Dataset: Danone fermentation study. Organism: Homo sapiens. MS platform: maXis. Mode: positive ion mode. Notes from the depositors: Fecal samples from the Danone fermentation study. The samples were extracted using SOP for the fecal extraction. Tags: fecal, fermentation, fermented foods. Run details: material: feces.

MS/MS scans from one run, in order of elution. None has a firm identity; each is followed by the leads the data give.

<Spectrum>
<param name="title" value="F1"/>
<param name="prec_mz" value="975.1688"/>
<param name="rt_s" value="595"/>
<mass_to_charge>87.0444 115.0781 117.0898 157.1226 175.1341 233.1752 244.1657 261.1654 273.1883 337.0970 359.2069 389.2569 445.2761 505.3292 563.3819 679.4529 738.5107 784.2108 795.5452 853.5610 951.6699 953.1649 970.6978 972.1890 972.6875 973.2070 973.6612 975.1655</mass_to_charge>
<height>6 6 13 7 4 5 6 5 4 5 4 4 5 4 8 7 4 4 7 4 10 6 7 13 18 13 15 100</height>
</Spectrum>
Small ions: 157.1226 C9H17O2+, 87.0444 C4H7O2+.

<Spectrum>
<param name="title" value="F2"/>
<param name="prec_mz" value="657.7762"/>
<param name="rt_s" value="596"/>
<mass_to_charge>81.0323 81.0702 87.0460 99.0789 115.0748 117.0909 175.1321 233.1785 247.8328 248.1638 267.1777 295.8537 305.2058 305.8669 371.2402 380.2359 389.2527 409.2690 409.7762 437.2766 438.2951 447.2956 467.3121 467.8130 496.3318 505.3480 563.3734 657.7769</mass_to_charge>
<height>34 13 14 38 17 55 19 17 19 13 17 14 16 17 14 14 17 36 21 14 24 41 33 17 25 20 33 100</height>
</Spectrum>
Small ions: 117.0909 C6H13O2+, 81.0702 C6H9+.

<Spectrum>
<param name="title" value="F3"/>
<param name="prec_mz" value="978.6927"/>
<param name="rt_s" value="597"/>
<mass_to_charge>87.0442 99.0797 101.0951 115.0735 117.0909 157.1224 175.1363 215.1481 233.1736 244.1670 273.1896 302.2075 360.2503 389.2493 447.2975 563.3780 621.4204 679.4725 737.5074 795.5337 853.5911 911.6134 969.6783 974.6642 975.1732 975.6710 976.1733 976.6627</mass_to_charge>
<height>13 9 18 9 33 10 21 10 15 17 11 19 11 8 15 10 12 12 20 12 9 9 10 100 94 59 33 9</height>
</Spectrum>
Small ions: 157.1224 C9H17O2+, 117.0909 C6H13O2+, 87.0442 C4H7O2+.

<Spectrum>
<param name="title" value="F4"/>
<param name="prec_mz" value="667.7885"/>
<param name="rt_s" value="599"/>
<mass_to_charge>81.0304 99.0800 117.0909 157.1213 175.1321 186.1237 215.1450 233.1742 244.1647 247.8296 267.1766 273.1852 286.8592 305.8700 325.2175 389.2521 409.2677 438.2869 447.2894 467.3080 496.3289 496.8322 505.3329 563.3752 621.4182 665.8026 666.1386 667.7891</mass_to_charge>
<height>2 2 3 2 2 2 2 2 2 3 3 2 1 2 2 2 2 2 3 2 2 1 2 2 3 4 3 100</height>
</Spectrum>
Likely inorganic or metal-containing ion. A better scan would help confirm this.

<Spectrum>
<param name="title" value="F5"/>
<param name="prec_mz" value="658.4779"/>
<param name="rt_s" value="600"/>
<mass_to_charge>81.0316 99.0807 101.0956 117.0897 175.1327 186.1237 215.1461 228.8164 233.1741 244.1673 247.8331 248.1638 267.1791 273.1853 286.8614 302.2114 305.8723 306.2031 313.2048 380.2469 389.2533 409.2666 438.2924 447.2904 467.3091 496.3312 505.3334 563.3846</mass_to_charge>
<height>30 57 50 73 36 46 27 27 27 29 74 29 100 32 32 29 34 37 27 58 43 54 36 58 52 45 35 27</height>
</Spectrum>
Small ions: 99.0807 C6H11O+.

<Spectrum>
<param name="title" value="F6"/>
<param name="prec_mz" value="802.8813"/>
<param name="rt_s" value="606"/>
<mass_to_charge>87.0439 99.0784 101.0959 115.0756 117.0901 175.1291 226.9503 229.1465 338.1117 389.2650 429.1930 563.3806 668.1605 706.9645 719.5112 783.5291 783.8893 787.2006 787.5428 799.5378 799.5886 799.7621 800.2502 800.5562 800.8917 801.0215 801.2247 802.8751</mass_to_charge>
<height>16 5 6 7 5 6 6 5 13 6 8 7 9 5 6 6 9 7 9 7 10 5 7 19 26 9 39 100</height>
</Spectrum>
Small ions: 115.0756 C6H11O2+, 101.0959 C6H13O+, 87.0439 C4H7O2+.

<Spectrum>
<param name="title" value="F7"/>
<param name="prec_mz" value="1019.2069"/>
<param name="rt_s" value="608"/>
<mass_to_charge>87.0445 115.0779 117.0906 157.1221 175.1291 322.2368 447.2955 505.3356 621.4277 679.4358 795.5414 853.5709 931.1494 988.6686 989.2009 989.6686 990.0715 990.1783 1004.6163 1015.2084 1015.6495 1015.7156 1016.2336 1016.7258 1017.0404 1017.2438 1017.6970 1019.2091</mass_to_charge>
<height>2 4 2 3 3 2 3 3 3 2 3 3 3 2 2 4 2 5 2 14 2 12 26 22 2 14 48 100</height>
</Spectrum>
Small ions: 157.1221 C9H17O2+, 87.0445 C4H7O2+.

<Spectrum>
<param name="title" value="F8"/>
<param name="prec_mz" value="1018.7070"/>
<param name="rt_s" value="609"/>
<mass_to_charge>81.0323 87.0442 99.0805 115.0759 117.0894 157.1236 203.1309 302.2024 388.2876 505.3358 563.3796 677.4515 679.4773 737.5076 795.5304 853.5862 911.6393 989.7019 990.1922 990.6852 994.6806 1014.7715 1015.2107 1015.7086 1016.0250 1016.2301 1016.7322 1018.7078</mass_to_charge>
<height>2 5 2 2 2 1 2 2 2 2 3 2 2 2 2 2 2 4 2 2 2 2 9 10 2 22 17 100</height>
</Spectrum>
Small ions: 99.0805 C6H11O+, 87.0442 C4H7O2+.

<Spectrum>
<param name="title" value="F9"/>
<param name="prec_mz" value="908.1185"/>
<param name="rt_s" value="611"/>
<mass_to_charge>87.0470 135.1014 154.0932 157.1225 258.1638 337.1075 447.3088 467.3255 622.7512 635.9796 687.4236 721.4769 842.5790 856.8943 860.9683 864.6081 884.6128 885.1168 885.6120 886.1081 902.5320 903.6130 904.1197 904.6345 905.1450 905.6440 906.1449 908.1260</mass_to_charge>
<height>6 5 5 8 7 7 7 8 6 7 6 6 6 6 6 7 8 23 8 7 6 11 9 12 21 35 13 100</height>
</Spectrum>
Small ions: 157.1225 C9H17O2+, 135.1014 C6H15O3+.

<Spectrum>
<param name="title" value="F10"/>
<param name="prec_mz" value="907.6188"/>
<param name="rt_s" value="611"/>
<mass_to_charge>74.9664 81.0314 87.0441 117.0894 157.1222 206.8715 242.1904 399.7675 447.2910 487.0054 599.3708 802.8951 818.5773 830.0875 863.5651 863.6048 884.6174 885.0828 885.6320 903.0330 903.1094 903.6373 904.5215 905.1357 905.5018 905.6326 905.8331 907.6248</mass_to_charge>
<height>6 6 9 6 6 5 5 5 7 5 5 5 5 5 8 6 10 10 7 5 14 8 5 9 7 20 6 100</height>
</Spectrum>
Small ions: 157.1222 C9H17O2+, 87.0441 C4H7O2+.

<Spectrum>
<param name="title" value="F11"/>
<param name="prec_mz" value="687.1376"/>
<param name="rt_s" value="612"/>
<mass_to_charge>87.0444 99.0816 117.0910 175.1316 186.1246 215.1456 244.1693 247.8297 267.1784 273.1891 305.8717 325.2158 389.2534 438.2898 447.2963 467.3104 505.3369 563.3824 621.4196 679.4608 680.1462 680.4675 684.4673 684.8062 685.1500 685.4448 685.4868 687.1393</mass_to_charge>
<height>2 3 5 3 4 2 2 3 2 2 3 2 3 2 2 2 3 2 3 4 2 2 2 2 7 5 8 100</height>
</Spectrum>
Small ions: 117.0910 C6H13O2+, 87.0444 C4H7O2+.

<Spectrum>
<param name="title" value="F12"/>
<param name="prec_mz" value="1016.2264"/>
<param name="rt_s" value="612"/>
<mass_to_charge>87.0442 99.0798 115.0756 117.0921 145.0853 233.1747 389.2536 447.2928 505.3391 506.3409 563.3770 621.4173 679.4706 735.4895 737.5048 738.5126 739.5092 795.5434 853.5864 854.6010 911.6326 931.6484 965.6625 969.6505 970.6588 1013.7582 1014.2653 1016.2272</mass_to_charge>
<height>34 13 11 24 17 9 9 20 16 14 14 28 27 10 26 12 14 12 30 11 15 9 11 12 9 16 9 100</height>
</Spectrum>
Small ions: 115.0756 C6H11O2+, 87.0442 C4H7O2+.

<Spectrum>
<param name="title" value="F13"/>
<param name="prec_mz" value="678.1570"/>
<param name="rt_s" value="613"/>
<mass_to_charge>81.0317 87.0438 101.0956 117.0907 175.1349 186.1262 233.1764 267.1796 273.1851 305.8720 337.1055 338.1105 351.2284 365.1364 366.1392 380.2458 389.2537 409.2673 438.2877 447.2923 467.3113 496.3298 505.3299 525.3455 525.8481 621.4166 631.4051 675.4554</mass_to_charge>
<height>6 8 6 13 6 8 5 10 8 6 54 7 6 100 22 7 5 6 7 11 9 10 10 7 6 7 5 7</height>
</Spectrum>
Small ions: 117.0907 C6H13O2+, 87.0438 C4H7O2+.

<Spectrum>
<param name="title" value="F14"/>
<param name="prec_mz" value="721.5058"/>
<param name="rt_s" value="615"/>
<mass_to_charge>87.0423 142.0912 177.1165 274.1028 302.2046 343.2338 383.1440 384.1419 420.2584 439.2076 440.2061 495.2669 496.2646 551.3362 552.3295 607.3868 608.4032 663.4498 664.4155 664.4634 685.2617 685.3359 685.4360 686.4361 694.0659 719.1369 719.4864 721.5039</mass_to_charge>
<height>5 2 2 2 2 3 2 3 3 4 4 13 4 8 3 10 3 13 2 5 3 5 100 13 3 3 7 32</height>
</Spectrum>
Ion formula probably C44H70N2O4P+. This ion alone may not settle the call. Much of the strong signal is not assigned to this ion.

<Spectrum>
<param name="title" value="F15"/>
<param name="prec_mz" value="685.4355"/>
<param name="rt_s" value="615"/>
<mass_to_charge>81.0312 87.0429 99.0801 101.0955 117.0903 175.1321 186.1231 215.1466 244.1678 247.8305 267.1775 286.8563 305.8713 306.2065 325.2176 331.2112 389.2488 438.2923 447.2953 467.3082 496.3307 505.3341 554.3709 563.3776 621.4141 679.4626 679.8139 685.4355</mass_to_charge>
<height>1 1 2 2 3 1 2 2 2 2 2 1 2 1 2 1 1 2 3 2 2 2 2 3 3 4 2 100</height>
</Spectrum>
Ion formula probably C42H63NaO4P+. This ion alone may not settle the call.

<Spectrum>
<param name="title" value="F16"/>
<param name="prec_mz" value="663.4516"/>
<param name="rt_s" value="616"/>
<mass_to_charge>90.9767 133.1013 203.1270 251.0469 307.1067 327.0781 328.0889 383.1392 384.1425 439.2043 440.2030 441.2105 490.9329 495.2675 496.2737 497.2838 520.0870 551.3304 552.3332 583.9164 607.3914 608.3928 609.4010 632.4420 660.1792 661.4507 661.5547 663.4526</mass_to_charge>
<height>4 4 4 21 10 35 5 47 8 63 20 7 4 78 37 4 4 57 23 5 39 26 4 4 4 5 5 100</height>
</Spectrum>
Likely Tris(2,4-di-tert-butylphenyl)phosphate, CC(C)(C)c1ccc(OP(=O)(Oc2ccc(C(C)(C)C)cc2C(C)(C)C)Oc2ccc(C(C)(C)C)cc2C(C)(C)C)c(C(C)(C)C)c1 (C42H63O4P, [M+H]+). Likely class: Organic phosphoric acids and derivatives.
Peak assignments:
  133.1013 = C10H13+
  251.0469 = C12H12O4P+
  327.0781 = C18H16O4P+
  383.1392 = C22H24O4P+
  439.2043 = C26H32O4P+
  607.3914 = C38H56O4P+
Possible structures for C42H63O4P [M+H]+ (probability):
  81% Tris(2,4-di-tert-butylphenyl)phosphate, CC(C)(C)c1ccc(OP(=O)(Oc2ccc(C(C)(C)C)cc2C(C)(C)C)Oc2ccc(C(C)(C)C)cc2C(C)(C)C)c(C(C)(C)C)c1
  19% none of these

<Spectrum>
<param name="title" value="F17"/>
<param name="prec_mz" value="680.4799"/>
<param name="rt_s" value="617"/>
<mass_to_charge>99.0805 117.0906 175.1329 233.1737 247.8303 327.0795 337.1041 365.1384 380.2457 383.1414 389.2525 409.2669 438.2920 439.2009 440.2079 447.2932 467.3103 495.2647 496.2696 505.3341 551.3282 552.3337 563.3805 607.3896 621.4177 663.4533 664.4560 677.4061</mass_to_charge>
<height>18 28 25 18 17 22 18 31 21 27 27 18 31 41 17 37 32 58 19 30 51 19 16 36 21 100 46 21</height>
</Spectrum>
Ion formula probably C42H67NO4P+.

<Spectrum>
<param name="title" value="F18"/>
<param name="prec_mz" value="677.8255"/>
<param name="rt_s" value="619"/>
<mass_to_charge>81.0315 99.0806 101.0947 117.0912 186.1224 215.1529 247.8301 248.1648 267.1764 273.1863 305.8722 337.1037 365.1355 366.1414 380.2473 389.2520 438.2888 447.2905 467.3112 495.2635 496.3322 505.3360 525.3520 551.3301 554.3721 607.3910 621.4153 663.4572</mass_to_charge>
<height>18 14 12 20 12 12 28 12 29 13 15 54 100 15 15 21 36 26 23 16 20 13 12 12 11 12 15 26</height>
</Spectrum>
Small ions: 117.0912 C6H13O2+, 99.0806 C6H11O+.

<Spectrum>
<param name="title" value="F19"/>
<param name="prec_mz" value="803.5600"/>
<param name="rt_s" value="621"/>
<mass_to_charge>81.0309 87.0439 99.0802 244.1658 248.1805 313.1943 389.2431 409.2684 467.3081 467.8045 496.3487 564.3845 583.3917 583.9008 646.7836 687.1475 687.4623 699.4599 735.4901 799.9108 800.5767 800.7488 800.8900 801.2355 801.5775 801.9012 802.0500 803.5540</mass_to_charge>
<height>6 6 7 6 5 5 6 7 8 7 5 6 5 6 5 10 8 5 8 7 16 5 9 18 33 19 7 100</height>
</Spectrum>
Small ions: 99.0802 C6H11O+, 87.0439 C4H7O2+.
